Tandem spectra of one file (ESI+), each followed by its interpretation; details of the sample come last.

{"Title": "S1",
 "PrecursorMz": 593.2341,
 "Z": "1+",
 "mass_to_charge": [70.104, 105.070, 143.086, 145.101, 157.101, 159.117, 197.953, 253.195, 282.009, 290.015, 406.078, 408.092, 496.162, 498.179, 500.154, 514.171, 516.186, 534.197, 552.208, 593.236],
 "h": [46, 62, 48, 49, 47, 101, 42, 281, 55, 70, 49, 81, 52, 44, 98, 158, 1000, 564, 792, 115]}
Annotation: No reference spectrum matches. Formula candidates: C28H37N2O12+ (91% of fragment height). Top candidate: [M+H]+ of C28H36N2O12. If C28H37N2O12+: fragment formulas: 552.208 C26H34NO12+, 534.197 C26H32NO11+, 516.186 C26H30NO10+, 514.171 C26H28NO10+, 500.154 C25H26NO10+, 496.162 C26H26NO9+, 408.092 C18H18NO10+, 406.078 C18H16NO10+, 290.015 C9H8NO10+, 282.009 C7H8NO11+, 253.195 C19H25+, 197.953 C2NO10+, 159.117 C12H15+, 157.101 C12H13+, 145.101 C11H13+, 143.086 C11H11+, 105.070 C8H9+. Retention 5.9 min.

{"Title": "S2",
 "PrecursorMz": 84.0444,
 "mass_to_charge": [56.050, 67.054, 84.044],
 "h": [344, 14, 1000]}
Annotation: Ion C4H6NO+, likely [M+H]+ of C4H5NO; structure open. Estimated probability 0.80. Retention 6.0 min.
Peaks:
- 84.044: C4H6NO+ precursor
- 56.050: C3H6N+ (CO lost)

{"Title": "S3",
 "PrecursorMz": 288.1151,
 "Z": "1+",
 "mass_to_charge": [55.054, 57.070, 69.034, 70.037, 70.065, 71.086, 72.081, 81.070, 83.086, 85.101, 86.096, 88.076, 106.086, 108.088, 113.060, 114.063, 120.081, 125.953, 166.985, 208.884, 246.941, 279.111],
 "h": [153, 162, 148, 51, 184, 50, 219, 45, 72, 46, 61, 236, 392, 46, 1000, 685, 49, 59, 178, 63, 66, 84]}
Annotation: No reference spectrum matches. No formula scored well. Small ions: 106.086 C4H12NO2+, 88.076 C4H10NO+, 86.096 C5H12N+, 83.086 C6H11+, 72.081 C4H10N+, 70.065 C4H8N+, 69.034 C4H5O+, 57.070 C4H9+, 55.054 C4H7+. Retention 6.0 min.

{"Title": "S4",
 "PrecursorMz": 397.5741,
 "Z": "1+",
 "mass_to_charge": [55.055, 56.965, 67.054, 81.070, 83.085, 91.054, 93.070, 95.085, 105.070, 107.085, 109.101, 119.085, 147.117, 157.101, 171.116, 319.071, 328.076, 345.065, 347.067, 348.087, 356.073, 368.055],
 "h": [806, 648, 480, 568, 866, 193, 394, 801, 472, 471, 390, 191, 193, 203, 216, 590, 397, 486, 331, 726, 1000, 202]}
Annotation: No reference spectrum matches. No formula scored well. Small ions: 171.116 C13H15+, 157.101 C12H13+, 147.117 C11H15+, 119.085 C9H11+, 109.101 C8H13+, 107.085 C8H11+, 105.070 C8H9+, 95.085 C7H11+, 93.070 C7H9+, 91.054 C7H7+, 83.085 C6H11+, 81.070 C6H9+, 67.054 C5H7+, 55.055 C4H7+. Retention 6.0 min.

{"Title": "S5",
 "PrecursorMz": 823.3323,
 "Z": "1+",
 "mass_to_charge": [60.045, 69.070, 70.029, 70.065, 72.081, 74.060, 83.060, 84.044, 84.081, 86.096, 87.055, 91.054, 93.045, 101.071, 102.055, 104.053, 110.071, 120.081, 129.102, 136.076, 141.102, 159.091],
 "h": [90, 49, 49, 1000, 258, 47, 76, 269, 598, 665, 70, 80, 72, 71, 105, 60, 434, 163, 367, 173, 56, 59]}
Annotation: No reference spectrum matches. No formula scored well. Small ions: 159.091 C10H11N2+, 141.102 C7H13N2O+, 136.076 C8H10NO+, 129.102 C6H13N2O+, 120.081 C8H10N+, 110.071 C5H8N3+, 102.055 C4H8NO2+, 101.071 C4H9N2O+, 93.045 C5H5N2+, 91.054 C7H7+, 87.055 C3H7N2O+, 86.096 C5H12N+, 84.081 C5H10N+, 84.044 C4H6NO+, 83.060 C4H7N2+, 72.081 C4H10N+, 70.065 C4H8N+, 60.045 C2H6NO+. Retention 6.0 min.

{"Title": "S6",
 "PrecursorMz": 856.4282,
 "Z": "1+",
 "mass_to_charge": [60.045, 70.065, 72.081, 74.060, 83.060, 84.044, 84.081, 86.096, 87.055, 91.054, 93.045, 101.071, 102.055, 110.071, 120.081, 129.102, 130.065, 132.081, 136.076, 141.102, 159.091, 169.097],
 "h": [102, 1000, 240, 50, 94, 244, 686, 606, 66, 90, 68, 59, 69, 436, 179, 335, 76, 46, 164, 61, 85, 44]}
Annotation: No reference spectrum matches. No formula scored well. Small ions: 141.102 C7H13N2O+, 136.076 C8H10NO+, 130.065 C9H8N+, 129.102 C6H13N2O+, 120.081 C8H10N+, 110.071 C5H8N3+, 102.055 C4H8NO2+, 101.071 C4H9N2O+, 93.045 C5H5N2+, 91.054 C7H7+, 87.055 C3H7N2O+, 86.096 C5H12N+, 84.081 C5H10N+, 84.044 C4H6NO+, 83.060 C4H7N2+, 72.081 C4H10N+, 70.065 C4H8N+, 60.045 C2H6NO+. Retention 6.0 min.

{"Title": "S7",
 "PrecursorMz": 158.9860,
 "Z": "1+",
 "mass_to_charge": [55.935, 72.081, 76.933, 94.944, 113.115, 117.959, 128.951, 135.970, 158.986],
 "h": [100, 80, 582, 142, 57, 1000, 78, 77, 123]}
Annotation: Reads as chromium adduct ion (CrC3H6N3Na+). Estimated probability 0.72. Retention 6.0 min.

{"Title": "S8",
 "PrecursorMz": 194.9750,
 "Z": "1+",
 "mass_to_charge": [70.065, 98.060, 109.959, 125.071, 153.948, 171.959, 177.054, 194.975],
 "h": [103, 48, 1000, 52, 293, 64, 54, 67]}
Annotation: Reads as inorganic or metal-containing ion. This scan alone may not settle the call. Estimated probability 0.78. Retention 6.1 min.

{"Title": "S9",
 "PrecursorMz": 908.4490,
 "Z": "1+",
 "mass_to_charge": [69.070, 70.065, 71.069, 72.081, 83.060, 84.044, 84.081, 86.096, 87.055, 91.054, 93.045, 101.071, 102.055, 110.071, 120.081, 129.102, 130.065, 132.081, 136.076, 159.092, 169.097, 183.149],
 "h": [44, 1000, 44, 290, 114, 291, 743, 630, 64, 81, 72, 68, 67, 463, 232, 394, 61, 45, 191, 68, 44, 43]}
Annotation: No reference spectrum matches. No formula scored well. Small ions: 159.092 C10H11N2+, 136.076 C8H10NO+, 130.065 C9H8N+, 129.102 C6H13N2O+, 120.081 C8H10N+, 110.071 C5H8N3+, 102.055 C4H8NO2+, 101.071 C4H9N2O+, 93.045 C5H5N2+, 91.054 C7H7+, 87.055 C3H7N2O+, 86.096 C5H12N+, 84.081 C5H10N+, 84.044 C4H6NO+, 83.060 C4H7N2+, 72.081 C4H10N+, 70.065 C4H8N+. Retention 6.1 min.

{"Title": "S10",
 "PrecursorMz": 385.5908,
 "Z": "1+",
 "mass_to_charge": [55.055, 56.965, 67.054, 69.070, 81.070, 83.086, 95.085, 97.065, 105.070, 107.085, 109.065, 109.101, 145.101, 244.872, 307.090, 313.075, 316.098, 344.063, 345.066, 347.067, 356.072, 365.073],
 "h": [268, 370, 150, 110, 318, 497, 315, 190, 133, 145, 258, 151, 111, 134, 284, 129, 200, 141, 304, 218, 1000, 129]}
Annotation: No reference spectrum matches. No formula scored well. Small ions: 145.101 C11H13+, 109.101 C8H13+, 109.065 C7H9O+, 107.085 C8H11+, 105.070 C8H9+, 97.065 C6H9O+, 95.085 C7H11+, 83.086 C6H11+, 81.070 C6H9+, 69.070 C5H9+, 67.054 C5H7+, 55.055 C4H7+. Retention 6.1 min.

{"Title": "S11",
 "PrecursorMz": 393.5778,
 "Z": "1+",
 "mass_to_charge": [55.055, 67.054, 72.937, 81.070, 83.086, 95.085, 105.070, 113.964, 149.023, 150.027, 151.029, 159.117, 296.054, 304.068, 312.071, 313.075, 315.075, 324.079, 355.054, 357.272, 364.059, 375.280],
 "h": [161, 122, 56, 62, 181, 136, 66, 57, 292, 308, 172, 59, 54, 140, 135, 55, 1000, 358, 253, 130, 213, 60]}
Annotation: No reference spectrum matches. No formula scored well. Small ions: 159.117 C12H15+, 105.070 C8H9+, 95.085 C7H11+, 83.086 C6H11+, 81.070 C6H9+, 67.054 C5H7+, 55.055 C4H7+. Retention 6.1 min.

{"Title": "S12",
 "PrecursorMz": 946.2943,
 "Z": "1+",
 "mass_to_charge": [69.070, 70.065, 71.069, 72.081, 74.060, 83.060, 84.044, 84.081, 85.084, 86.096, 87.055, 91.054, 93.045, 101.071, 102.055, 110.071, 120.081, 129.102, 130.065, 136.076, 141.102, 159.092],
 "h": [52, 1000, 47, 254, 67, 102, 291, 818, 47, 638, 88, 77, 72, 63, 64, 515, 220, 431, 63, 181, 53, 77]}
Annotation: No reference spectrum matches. No formula scored well. Small ions: 159.092 C10H11N2+, 141.102 C7H13N2O+, 136.076 C8H10NO+, 130.065 C9H8N+, 129.102 C6H13N2O+, 120.081 C8H10N+, 110.071 C5H8N3+, 102.055 C4H8NO2+, 101.071 C4H9N2O+, 93.045 C5H5N2+, 91.054 C7H7+, 87.055 C3H7N2O+, 86.096 C5H12N+, 84.081 C5H10N+, 84.044 C4H6NO+, 83.060 C4H7N2+, 74.060 C3H8NO+, 72.081 C4H10N+, 70.065 C4H8N+, 69.070 C5H9+. Retention 6.1 min.

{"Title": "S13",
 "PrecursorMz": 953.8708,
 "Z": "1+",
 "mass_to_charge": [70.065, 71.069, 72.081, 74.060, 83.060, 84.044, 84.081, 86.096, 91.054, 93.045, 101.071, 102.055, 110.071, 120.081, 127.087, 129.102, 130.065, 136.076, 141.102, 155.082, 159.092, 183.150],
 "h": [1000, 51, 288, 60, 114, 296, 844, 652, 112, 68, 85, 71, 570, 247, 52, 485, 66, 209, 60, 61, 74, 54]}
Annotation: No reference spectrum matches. No formula scored well. Small ions: 159.092 C10H11N2+, 155.082 C7H11N2O2+, 141.102 C7H13N2O+, 136.076 C8H10NO+, 130.065 C9H8N+, 129.102 C6H13N2O+, 127.087 C6H11N2O+, 120.081 C8H10N+, 110.071 C5H8N3+, 102.055 C4H8NO2+, 101.071 C4H9N2O+, 93.045 C5H5N2+, 91.054 C7H7+, 86.096 C5H12N+, 84.081 C5H10N+, 84.044 C4H6NO+, 83.060 C4H7N2+, 74.060 C3H8NO+, 72.081 C4H10N+, 70.065 C4H8N+. Retention 6.2 min.

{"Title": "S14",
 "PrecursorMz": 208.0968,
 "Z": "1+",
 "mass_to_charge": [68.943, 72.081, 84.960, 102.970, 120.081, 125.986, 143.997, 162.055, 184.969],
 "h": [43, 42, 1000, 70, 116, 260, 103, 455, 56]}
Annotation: Best ion formula, uncertain: C11H14NO3+. Much of the strong signal is not assigned to this ion. Retention 6.2 min.

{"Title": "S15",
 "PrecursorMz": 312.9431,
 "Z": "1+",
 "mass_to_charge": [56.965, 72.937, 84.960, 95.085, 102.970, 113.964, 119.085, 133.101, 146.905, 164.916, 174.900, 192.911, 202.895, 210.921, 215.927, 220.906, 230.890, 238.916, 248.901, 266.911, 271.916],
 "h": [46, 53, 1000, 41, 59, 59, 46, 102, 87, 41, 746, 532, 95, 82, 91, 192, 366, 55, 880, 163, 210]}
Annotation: Reads as inorganic or metal-containing ion. Estimated probability 0.80. Retention 6.3 min.

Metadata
Source: Mus musculus
Acquired on: Q Exactive
Preparation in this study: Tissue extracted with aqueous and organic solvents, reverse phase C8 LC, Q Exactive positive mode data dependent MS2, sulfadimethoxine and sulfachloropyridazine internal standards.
Material: small intestine contents
Treatment: Trypanosoma cruzi infection
Method: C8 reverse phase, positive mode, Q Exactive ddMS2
Time: 12 days post infection
Project: Mice GIMap Small-Intestine Positive
